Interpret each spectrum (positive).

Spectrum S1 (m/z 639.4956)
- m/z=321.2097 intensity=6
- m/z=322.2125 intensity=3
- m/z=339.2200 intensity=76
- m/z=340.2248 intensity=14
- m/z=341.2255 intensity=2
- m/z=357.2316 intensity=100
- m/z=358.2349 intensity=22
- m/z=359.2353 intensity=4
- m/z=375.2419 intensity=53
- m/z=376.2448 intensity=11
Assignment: Ion formula probably C36H67N2O7+. The call may need more than this one scan. Much of the strong signal is not assigned to this ion. Eluted at 7.2 min.

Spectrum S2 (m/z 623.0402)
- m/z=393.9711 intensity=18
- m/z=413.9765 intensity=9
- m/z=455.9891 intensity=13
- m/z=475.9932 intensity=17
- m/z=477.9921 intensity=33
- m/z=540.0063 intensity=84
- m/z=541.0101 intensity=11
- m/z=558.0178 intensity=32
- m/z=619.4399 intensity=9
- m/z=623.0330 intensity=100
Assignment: Likely inorganic or metal-containing ion. This scan alone may not settle the call. Eluted at 7.6 min.

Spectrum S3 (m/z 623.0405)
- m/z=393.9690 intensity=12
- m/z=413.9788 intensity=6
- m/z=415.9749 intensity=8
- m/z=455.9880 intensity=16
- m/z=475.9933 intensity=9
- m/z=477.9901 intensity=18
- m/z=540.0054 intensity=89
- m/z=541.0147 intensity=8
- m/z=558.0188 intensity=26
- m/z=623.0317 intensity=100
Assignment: Likely inorganic or metal-containing ion. This scan alone may not settle the call. Eluted at 8.1 min.

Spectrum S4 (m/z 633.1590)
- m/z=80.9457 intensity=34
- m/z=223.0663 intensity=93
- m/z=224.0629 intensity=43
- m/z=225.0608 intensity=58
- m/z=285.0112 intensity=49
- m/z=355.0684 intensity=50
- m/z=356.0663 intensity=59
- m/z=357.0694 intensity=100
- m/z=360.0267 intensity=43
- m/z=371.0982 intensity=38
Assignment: Likely siloxane background ion. This scan alone may not settle the call. Eluted at 9.0 min.

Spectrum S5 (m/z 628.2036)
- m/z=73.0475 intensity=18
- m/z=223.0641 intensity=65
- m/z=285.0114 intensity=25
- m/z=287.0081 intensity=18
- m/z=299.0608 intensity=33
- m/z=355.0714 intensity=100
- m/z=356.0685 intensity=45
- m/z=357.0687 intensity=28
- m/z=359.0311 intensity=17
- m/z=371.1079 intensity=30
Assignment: Likely siloxane background ion. Eluted at 9.0 min.

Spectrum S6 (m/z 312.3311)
- m/z=71.0512 intensity=35
- m/z=88.0744 intensity=63 id=C4H10NO+
- m/z=95.0890 intensity=37
- m/z=97.1021 intensity=55 id=C7H13+
- m/z=102.0917 intensity=100 id=C5H12NO+
- m/z=116.1070 intensity=50 id=C6H14NO+
- m/z=119.0833 intensity=44
- m/z=144.1363 intensity=29 id=C8H18NO+
- m/z=172.1743 intensity=28
Assignment: C20H42NO+; most likely C20H41NO as [M+H]+. No structure assigned. Eluted at 9.2 min.
Chance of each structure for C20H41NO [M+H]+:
- Icosanamide, CCCCCCCCCCCCCCCCCCCC(N)=O: 0.29
- none of these: 0.71

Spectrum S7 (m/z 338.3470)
- m/z=69.0704 intensity=79 id=C5H9+
- m/z=81.0702 intensity=49 id=C6H9+
- m/z=83.0858 intensity=100 id=C6H11+
- m/z=93.0702 intensity=54 id=C7H9+
- m/z=95.0858 intensity=60 id=C7H11+
- m/z=97.0650 intensity=43 id=C6H9O+
- m/z=97.1015 intensity=65 id=C7H13+
- m/z=100.0760 intensity=43 id=C5H10NO+
- m/z=107.0857 intensity=49 id=C8H11+
- m/z=121.1016 intensity=44 id=C9H13+
Assignment: C22H44NO+; most likely C22H43NO as [M+H]+. No structure assigned. This scan alone may not settle the call. Eluted at 9.2 min.

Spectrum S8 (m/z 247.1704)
- m/z=57.9378 intensity=5
- m/z=83.0596 intensity=9 id=C4H7N2+
- m/z=107.0588 intensity=5 id=C6H7N2+
- m/z=124.0866 intensity=100 id=C6H10N3+
- m/z=125.0903 intensity=13
- m/z=148.0860 intensity=19 id=C8H10N3+ (loss of C4H9N3)
- m/z=165.1172 intensity=11
Assignment: Ion formula probably C12H19N6+. Eluted at 9.3 min.

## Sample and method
Source: Homo sapiens
MS platform: maXis
Preparation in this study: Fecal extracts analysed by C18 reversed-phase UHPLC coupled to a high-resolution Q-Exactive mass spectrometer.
Material: feces
Clinical group: healthy
Study: IBD Severity Part 2 Human Samples
